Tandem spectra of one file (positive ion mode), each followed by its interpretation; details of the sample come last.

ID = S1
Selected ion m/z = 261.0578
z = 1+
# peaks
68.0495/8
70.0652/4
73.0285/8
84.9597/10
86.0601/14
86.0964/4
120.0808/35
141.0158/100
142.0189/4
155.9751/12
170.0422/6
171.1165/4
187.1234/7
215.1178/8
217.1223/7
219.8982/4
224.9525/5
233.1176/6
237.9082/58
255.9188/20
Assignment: By mass alone: 86.0601 C4H8NO+, 73.0285 C3H5O2+, 68.0495 C4H6N+. Observed at 77 s.

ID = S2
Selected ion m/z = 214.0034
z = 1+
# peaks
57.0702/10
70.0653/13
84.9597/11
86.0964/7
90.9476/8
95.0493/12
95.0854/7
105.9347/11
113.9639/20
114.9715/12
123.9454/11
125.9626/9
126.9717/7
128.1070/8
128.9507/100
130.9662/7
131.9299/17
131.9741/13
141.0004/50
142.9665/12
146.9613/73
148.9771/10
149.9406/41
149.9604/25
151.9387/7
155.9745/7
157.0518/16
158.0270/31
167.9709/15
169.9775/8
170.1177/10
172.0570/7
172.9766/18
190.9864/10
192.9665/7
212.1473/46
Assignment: No confident match or formula. Observed at 85 s.

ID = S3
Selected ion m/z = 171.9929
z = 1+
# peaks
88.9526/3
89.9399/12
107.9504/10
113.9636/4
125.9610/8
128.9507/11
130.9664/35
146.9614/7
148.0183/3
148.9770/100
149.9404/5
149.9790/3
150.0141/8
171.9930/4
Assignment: Reads as inorganic or metal-containing ion. Observed at 85 s.

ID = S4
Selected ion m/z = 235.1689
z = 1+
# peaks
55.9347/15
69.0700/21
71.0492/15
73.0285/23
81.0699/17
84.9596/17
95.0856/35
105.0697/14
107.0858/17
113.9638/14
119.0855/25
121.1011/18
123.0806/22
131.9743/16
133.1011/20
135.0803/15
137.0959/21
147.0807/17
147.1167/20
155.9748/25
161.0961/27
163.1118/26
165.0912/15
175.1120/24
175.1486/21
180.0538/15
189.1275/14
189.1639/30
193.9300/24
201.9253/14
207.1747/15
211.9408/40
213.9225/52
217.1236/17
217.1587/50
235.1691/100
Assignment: Likely formula C15H22O2 ([M+H]+, ion C15H23O2+). Observed at 90 s.
Peak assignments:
  69.0700 C5H9+ loss of C10H14O2
  71.0492 C4H7O+ loss of C11H16O
  73.0285 C3H5O2+ loss of C12H18
  81.0699 C6H9+ loss of C9H14O2
  95.0856 C7H11+ loss of C8H12O2
  105.0697 C8H9+ loss of C7H14O2
  107.0858 C8H11+ loss of C7H12O2
  119.0855 C9H11+ loss of C6H12O2
  121.1011 C9H13+ loss of C6H10O2
  123.0806 C8H11O+ loss of C7H12O
  133.1011 C10H13+ loss of C5H10O2
  135.0803 C9H11O+ loss of C6H12O
  137.0959 C9H13O+ loss of C6H10O
  147.0807 C10H11O+ loss of C5H12O
  147.1167 C11H15+ loss of C4H8O2
  161.0961 C11H13O+ loss of C4H10O
  163.1118 C11H15O+ loss of C4H8O
  165.0912 C10H13O2+ loss of C5H10
  175.1120 C12H15O+ loss of C3H8O
  175.1486 C13H19+ loss of C2H4O2
  189.1275 C13H17O+ loss of C2H6O
  189.1639 C14H21+ loss of CH2O2
  207.1747 C14H23O+ loss of CO
  217.1587 C15H21O+ loss of H2O
  235.1691 precursor

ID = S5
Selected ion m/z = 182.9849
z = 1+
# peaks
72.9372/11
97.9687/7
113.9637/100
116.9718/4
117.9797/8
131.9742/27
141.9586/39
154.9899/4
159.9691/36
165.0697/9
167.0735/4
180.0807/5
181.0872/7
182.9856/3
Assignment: Reads as inorganic or metal-containing ion. Observed at 217 s.

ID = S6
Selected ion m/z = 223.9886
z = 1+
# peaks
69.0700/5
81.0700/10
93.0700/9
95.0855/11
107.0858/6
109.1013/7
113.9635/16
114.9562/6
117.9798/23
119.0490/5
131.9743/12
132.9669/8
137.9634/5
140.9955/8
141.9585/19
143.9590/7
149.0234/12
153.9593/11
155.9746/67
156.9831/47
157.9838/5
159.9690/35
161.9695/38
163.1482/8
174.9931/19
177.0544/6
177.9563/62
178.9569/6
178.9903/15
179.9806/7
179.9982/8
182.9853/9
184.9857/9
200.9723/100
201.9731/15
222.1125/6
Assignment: Reads as inorganic or metal-containing ion. Observed at 350 s.

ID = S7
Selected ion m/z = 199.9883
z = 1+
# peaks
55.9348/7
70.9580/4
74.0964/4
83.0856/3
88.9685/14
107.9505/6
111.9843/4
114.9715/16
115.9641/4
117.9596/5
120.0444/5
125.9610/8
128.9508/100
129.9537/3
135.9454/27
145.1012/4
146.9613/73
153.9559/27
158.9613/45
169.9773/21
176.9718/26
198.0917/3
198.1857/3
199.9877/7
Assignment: Reads as inorganic or metal-containing ion. Observed at 355 s.

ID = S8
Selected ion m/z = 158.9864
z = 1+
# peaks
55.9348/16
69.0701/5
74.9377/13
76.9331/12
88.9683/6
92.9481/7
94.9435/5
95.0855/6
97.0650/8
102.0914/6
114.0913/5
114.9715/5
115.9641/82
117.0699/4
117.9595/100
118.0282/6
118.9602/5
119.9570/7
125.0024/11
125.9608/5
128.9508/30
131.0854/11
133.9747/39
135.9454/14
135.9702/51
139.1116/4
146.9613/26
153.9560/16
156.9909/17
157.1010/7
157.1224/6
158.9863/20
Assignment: Reads as inorganic or metal-containing ion. Observed at 357 s.

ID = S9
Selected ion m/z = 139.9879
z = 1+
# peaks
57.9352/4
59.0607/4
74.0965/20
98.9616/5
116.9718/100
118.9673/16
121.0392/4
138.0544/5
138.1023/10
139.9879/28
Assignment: Reads as inorganic or metal-containing ion. Observed at 482 s.

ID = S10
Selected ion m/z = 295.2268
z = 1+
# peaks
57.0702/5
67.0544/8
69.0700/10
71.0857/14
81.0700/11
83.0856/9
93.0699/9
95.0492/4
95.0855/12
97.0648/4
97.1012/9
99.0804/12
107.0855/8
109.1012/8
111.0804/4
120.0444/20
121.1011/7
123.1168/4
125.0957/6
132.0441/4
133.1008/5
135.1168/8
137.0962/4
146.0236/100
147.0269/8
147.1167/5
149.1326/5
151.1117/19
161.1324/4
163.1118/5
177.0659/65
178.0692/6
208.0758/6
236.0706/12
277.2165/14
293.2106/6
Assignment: Ion formula C18H31O3+; adduct and structure open. Some main peaks are unassigned, so the spectrum may be mixed. Observed at 484 s.

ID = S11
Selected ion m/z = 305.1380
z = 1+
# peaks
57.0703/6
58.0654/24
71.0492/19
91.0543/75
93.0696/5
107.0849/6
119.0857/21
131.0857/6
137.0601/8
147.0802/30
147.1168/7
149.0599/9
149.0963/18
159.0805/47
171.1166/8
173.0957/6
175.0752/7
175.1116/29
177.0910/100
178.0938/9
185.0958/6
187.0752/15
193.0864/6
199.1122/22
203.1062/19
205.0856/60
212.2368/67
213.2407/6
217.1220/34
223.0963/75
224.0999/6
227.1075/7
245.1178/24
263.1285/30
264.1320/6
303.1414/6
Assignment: Best ion formula, uncertain: C17H21O5+. Observed at 528 s.
Peak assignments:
  57.0703 C4H9+
  71.0492 C4H7O+
  91.0543 C7H7+
  93.0696 C7H9+
  107.0849 C8H11+ loss of C9H10O5
  119.0857 C9H11+ loss of C8H10O5
  131.0857 C10H11+ loss of C7H10O5
  137.0601 C8H9O2+ loss of C9H12O3
  147.0802 C10H11O+ loss of C7H10O4
  147.1168 C11H15+ loss of C6H6O5
  149.0599 C9H9O2+ loss of C8H12O3
  149.0963 C10H13O+ loss of C7H8O4
  159.0805 C11H11O+ loss of C6H10O4
  171.1166 C13H15+ loss of C4H6O5
  173.0957 C12H13O+ loss of C5H8O4
  175.0752 C11H11O2+ loss of C6H10O3
  175.1116 C12H15O+ loss of C5H6O4
  177.0910 C11H13O2+ loss of C6H8O3
  185.0958 C13H13O+ loss of C4H8O4
  187.0752 C12H11O2+ loss of C5H10O3
  193.0864 C11H13O3+ loss of C6H8O2
  199.1122 C14H15O+ loss of C3H6O4
  203.1062 C13H15O2+ loss of C4H6O3
  205.0856 C12H13O3+ loss of C5H8O2
  217.1220 C14H17O2+ loss of C3H4O3
  223.0963 C12H15O4+ loss of C5H6O
  227.1075 C15H15O2+ loss of C2H6O3
  245.1178 C15H17O3+ loss of C2H4O2
  263.1285 C15H19O4+ loss of C2H2O

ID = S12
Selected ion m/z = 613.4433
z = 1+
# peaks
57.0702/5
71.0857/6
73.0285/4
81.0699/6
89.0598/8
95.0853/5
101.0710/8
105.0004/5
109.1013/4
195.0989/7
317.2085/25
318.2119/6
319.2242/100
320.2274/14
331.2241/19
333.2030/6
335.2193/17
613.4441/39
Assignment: By mass alone: 101.0710 C4H9N2O+, 95.0853 C7H11+, 89.0598 C4H9O2+, 81.0699 C6H9+, 71.0857 C5H11+. Observed at 530 s.

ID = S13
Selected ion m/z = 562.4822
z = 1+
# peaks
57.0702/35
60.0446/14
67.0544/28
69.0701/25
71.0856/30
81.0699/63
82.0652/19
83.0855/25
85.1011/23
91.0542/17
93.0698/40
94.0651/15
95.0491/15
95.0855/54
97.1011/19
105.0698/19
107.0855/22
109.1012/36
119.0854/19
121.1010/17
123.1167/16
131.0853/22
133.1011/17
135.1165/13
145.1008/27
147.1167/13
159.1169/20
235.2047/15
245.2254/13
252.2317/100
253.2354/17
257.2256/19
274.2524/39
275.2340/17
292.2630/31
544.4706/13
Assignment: Tentatively the lipid Cer 35:4;O3 (C35H63NO4, [M+H]+). Observed at 536 s.
Peak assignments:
  57.0702 C4H9+
  60.0446 C2H6NO+
  67.0544 C5H7+
  69.0701 C5H9+
  71.0856 C5H11+
  81.0699 C6H9+
  82.0652 C5H8N+
  83.0855 C6H11+
  85.1011 C6H13+
  91.0542 C7H7+
  93.0698 C7H9+
  94.0651 C6H8N+
  95.0491 C6H7O+
  95.0855 C7H11+
  97.1011 C7H13+
  105.0698 C8H9+
  107.0855 C8H11+
  109.1012 C8H13+
  119.0854 C9H11+
  121.1010 C9H13+
  123.1167 C9H15+
  131.0853 C10H11+
  133.1011 C10H13+
  135.1165 C10H15+
  145.1008 C11H13+
  147.1167 C11H15+
  159.1169 C12H15+
  245.2254 C18H29+
  252.2317 C16H30NO+
  257.2256 C19H29+
  274.2524 C19H32N+
  292.2630 C19H34NO+

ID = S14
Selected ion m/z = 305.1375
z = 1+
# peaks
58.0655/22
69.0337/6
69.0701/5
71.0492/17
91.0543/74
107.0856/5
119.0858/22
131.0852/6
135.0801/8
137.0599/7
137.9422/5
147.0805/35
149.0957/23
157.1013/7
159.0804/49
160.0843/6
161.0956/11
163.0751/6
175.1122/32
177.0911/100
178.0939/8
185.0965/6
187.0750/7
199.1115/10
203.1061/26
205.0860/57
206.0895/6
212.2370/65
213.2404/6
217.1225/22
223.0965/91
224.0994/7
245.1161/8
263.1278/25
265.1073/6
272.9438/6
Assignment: Best ion formula, uncertain: C17H21O5+. Observed at 582 s.
Peak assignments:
  69.0337 C4H5O+
  69.0701 C5H9+
  71.0492 C4H7O+
  91.0543 C7H7+
  107.0856 C8H11+ loss of C9H10O5
  119.0858 C9H11+ loss of C8H10O5
  131.0852 C10H11+ loss of C7H10O5
  135.0801 C9H11O+ loss of C8H10O4
  137.0599 C8H9O2+ loss of C9H12O3
  147.0805 C10H11O+ loss of C7H10O4
  149.0957 C10H13O+ loss of C7H8O4
  157.1013 C12H13+ loss of C5H8O5
  159.0804 C11H11O+ loss of C6H10O4
  161.0956 C11H13O+ loss of C6H8O4
  163.0751 C10H11O2+ loss of C7H10O3
  175.1122 C12H15O+ loss of C5H6O4
  177.0911 C11H13O2+ loss of C6H8O3
  185.0965 C13H13O+ loss of C4H8O4
  187.0750 C12H11O2+ loss of C5H10O3
  199.1115 C14H15O+ loss of C3H6O4
  203.1061 C13H15O2+ loss of C4H6O3
  205.0860 C12H13O3+ loss of C5H8O2
  217.1225 C14H17O2+ loss of C3H4O3
  223.0965 C12H15O4+ loss of C5H6O
  263.1278 C15H19O4+ loss of C2H2O
  265.1073 C14H17O5+ loss of C3H4

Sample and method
The study covers: Alternaria sp. CIGOM4, Penicillium echinulatum CONTIG4, Biatriospora sp. CIGOM2, Penicillium sp. CIGOM10
Acquired on: Q Exactive Plus
Study design: Fungal strains isolated from deep-sea sediments of the Gulf of Mexico were grown on rice medium under different temperature, light and salinity conditions (OSMAC) to explore their chemistry and antimicrobial potential. Extracts were profiled by LC-MS/MS and molecular networking.
Material: rice culture organic extract
Study: CIGOM SELECTED 15 g 20210726 MASSIVE
